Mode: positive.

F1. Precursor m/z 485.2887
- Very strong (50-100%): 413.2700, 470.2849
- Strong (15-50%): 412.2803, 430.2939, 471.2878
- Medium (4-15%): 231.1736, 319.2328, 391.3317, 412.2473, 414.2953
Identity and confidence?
Ion formula probably C27H42NaO6+. A better scan would help confirm this. Much of the strong signal is not assigned to this ion. RT = 4.3 min

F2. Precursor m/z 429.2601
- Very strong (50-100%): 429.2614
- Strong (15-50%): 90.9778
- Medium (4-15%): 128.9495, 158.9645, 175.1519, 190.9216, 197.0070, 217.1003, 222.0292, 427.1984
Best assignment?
Ion formula probably C24H38NaO5+. A better scan would help confirm this. RT = 4.4 min

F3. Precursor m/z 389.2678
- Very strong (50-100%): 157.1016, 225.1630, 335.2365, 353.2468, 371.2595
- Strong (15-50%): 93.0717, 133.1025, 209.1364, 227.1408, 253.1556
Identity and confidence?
Mass differences fit 2 H2O to 353.2468, 3 H2O to 335.2365. Ion C24H37O4+, likely [M+H]+ of C24H36O4; structure open. RT = 4.4 min

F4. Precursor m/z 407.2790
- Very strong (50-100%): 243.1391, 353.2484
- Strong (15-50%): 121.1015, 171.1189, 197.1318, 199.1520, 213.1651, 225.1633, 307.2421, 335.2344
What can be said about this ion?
[M+H]+ of C24H38O5, probably 3-alpha-7-beta-12-keto, CC(CCC(=O)O)C1CCC2C3C(O)CC4CC(O)CCC4(C)C3CC(=O)C12C. RT = 4.5 min

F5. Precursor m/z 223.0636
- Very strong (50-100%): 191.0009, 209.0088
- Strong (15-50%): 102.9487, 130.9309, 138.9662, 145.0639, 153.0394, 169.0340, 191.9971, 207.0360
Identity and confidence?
Ion formula probably C9H19S3+. A better scan would help confirm this. Much of the strong signal is not assigned to this ion. RT = 4.5 min

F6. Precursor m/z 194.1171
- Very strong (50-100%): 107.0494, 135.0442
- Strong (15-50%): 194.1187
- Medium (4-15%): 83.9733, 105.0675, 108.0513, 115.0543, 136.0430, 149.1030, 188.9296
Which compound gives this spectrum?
Mass differences fit C3H9N to 135.0442. Ion formula C11H16NO2+; adduct and structure open. A better scan would help confirm this. RT = 4.7 min.
Ranked candidates for C11H16NO2 [M]+: (4-carboxyphenyl)methyl-trimethylazanium, C[N+](C)(C)Cc1ccc(C(=O)O)cc1 (24%); other (76%)

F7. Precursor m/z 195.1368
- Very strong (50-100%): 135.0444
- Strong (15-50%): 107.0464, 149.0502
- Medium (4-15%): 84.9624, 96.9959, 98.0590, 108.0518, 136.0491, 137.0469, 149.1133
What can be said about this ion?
Ion formula probably C12H19O2+. A better scan would help confirm this. Much of the strong signal is not assigned to this ion. RT = 4.7 min

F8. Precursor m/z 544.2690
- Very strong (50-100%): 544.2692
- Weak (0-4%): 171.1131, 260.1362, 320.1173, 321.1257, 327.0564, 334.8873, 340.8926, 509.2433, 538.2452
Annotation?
Ion formula probably C31H39NNaO6+. A better scan would help confirm this. RT = 4.8 min

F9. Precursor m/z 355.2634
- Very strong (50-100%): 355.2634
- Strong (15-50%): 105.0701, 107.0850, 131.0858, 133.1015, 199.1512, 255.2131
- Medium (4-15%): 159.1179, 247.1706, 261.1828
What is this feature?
Ion formula C24H35O2+; adduct and structure open. RT = 4.8 min

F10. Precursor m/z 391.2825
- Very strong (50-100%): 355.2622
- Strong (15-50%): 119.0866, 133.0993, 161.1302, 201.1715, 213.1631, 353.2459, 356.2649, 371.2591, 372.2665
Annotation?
Ion formula probably C24H39O4+. RT = 4.8 min

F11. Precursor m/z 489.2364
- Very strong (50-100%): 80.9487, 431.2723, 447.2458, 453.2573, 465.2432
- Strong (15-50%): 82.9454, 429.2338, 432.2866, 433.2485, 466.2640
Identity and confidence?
Mass differences fit HCl to 453.2573. Formula: undetermined. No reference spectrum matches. RT = 4.9 min

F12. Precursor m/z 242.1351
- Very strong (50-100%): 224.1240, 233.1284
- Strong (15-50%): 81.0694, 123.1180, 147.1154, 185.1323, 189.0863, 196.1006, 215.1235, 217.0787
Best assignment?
Mass differences fit H2O to 224.1240, HCN to 215.1235. Formula: undetermined. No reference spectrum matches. RT = 4.9 min

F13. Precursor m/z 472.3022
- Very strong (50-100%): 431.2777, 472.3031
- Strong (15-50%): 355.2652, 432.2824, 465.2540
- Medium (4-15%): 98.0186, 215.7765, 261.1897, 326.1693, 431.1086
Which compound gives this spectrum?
Ion formula probably C26H43NNaO5+. A better scan would help confirm this. RT = 5.0 min.
Ranked candidates for C26H43NO5 [M+Na]+: glycodeoxycholic acid, CC(CCC(=O)NCC(=O)O)C1CCC2C3CCC4CC(O)CCC4(C)C3CC(O)C12C (23%); CC(CCC(=O)O)C1CCC2C3CCC4CC(OC(=O)CN)CCC4(C)C3CC(O)C12C (5%); other (72%)

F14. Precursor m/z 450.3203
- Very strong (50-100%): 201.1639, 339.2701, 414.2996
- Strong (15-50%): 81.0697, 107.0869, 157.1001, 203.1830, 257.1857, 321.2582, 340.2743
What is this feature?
Mass differences fit 2 H2O to 414.2996. Ion C26H44NO5+, likely [M+H]+ of C26H43NO5; structure open. RT = 5.0 min

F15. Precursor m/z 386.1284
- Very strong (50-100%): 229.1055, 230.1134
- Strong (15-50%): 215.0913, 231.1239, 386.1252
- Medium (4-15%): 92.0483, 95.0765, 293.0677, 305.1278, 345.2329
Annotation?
Ion C18H20N5O3S+, likely [M+H]+ of C18H19N5O3S; structure open. RT = 5.0 min

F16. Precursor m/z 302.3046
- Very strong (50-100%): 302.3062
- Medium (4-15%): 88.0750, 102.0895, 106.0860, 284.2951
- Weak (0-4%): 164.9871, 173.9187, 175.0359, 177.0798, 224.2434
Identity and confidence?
Ion formula C18H40NO2+; adduct and structure open. RT = 5.1 min

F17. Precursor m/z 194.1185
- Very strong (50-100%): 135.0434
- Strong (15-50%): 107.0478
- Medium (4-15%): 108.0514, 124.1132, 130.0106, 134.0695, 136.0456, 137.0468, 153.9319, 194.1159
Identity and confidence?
Mass differences fit C3H9N to 135.0434. Ion formula C11H16NO2+; adduct and structure open. A better scan would help confirm this. RT = 5.3 min

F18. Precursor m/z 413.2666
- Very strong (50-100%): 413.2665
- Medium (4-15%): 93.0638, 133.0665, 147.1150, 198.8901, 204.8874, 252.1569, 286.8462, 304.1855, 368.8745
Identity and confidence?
Ion formula probably C24H38NaO4+. A better scan would help confirm this. RT = 5.5 min

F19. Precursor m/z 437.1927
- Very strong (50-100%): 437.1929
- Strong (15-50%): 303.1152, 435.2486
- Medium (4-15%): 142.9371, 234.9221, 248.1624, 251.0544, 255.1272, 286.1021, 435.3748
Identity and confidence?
Ion formula probably C24H30NaO6+. A better scan would help confirm this. RT = 5.5 min

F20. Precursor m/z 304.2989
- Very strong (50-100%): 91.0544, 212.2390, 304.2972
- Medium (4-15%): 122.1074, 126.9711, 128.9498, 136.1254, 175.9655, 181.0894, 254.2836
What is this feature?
Ion formula probably C21H38N+. RT = 5.6 min

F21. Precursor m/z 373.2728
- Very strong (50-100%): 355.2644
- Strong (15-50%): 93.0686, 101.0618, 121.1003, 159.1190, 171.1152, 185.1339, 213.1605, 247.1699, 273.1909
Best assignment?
Ion formula C24H37O3+; adduct and structure open. RT = 5.6 min

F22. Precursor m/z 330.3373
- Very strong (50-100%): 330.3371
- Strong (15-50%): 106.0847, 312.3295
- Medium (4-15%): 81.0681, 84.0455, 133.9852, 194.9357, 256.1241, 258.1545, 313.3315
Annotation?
Ion formula probably C20H44NO2+. RT = 5.8 min

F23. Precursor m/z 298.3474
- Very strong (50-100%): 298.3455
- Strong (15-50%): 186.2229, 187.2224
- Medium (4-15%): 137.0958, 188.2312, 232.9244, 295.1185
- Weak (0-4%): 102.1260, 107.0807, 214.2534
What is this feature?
Ion formula probably C20H44N+. RT = 5.8 min

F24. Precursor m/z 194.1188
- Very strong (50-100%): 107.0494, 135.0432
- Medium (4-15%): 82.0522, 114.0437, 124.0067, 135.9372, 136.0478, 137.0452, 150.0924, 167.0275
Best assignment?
Ion formula probably C11H16NO2+. A better scan would help confirm this. RT = 5.8 min.
Ranked candidates for C11H16NO2 [M]+: (4-carboxyphenyl)methyl-trimethylazanium, C[N+](C)(C)Cc1ccc(C(=O)O)cc1 (10%); other (90%)

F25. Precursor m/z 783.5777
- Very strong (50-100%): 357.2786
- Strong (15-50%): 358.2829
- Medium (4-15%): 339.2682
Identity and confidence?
[M+H]+ of C48H78O8; a weak lead is CC(CCC(=O)O)C1CCC2C3C(O)CC4CC(OC(=O)CCC(C)C5CCC6C7C(O)CC8CC(O)CCC8(C)C7CC(O)C56C)CCC4(C)C3CCC12C or something close to it. RT = 6.0 min.
Ranked candidates for C48H78O8 [M+H]+: CC(CCC(=O)O)C1CCC2C3C(O)CC4CC(OC(=O)CCC(C)C5CCC6C7C(O)CC8CC(O)CCC8(C)C7CC(O)C56C)CCC4(C)C3CCC12C (38%); CC(CCC(=O)OC1CCC2(C)C(C1)CC(O)C1C2CC(O)C2(C)C(C(C)CCC(=O)O)CCC12)C1CCC2C3CCC4CC(O)CCC4(C)C3CC(O)C12C (10%); CC(CCC(=O)OC1CCC2(C)C(C1)CC(O)C1C2CC(O)C2(C)C(C(C)CCC(=O)O)CCC12)C1CCC2C3C(O)CC4CC(O)CCC4(C)C3CCC12C (7%); other (45%)

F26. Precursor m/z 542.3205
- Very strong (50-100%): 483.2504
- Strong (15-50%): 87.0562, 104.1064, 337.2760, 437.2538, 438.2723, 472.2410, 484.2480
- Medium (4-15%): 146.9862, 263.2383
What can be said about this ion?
Ion formula C26H50NNaO7P+; adduct and structure open. RT = 6.0 min

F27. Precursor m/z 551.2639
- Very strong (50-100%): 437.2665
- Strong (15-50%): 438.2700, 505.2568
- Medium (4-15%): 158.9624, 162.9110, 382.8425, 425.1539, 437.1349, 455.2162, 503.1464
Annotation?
Mass differences fit CH2O2 to 505.2568. Ion formula probably C30H40NaO8+. A better scan would help confirm this. RT = 6.0 min

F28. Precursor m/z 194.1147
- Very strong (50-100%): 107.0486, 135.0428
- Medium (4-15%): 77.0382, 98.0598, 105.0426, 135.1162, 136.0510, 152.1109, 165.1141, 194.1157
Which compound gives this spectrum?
Formula: undetermined. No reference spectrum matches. RT = 6.1 min

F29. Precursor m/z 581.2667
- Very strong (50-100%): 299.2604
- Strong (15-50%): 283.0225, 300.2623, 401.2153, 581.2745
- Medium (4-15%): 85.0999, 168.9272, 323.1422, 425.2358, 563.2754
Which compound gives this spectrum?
Ion formula probably C24H47NaO12P+. Another ion of the same compound would help confirm this. RT = 6.1 min

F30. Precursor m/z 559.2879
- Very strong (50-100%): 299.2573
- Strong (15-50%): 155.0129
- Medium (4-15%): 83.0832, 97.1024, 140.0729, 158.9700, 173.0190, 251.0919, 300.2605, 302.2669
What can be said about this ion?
A weak lead: LPI 15:0, C24H47O12P, [M+H]+. RT = 6.1 min

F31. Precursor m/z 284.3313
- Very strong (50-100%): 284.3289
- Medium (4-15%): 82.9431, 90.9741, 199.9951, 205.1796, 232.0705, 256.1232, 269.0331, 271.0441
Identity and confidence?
Ion formula probably C19H42N+. RT = 6.2 min

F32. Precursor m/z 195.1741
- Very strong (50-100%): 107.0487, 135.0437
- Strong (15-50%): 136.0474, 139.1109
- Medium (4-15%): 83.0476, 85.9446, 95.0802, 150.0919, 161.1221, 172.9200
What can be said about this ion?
Mass differences fit C4H8 to 139.1109. Ion C13H23O+, likely [M+H]+ of C13H22O; structure open. Much of the strong signal is not assigned to this ion. RT = 6.2 min

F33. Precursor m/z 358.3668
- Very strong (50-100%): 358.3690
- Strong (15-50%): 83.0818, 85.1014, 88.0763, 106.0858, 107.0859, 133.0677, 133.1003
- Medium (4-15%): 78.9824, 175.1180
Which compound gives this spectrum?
Ion formula probably C22H48NO2+. A better scan would help confirm this. RT = 6.3 min

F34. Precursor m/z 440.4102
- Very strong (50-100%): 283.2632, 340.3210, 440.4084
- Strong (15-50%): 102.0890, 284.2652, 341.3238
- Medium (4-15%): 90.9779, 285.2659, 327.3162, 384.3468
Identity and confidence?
Ion formula probably C27H54NO3+. A better scan would help confirm this. RT = 6.3 min

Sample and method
Sample origin: Cutibacterium acnes
Instrument: maXis
Strain: Propionibacterium acnes SK182
Material: bacterial culture
Time: 72 h anaerobic incubation
Extract: methanol
Medium: fecal culture medium with bile salts
Method: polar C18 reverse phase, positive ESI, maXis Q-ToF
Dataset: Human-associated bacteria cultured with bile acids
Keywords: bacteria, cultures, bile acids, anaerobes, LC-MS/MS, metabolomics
